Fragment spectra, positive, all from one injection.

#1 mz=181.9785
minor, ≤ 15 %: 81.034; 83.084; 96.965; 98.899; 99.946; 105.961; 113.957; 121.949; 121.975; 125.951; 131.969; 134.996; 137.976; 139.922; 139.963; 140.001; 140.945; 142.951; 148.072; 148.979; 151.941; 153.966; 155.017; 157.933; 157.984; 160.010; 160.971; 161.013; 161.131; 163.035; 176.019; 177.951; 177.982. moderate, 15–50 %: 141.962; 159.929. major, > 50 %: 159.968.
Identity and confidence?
No formula scored well. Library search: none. Retention time: 7.2 min.

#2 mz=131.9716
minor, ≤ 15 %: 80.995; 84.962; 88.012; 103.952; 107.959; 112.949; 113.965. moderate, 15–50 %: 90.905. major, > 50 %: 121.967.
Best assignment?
Likely inorganic or metal-containing ion. Retention time: 2.1 min.

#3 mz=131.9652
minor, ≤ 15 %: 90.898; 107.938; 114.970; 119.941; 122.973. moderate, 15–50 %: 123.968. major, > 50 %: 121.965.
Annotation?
Likely inorganic or metal-containing ion. Retention time: 7.0 min.

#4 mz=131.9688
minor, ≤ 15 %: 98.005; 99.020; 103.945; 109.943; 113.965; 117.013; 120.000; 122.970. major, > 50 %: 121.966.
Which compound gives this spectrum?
Likely inorganic or metal-containing ion. This scan alone may not settle the call. Retention time: 7.0 min.

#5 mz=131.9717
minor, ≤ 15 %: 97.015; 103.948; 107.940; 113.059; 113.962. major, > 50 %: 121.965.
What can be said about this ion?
Likely inorganic or metal-containing ion. Retention time: 6.5 min.

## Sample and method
Sample origin: Citrus sinensis
MS platform: maXis 4G
Run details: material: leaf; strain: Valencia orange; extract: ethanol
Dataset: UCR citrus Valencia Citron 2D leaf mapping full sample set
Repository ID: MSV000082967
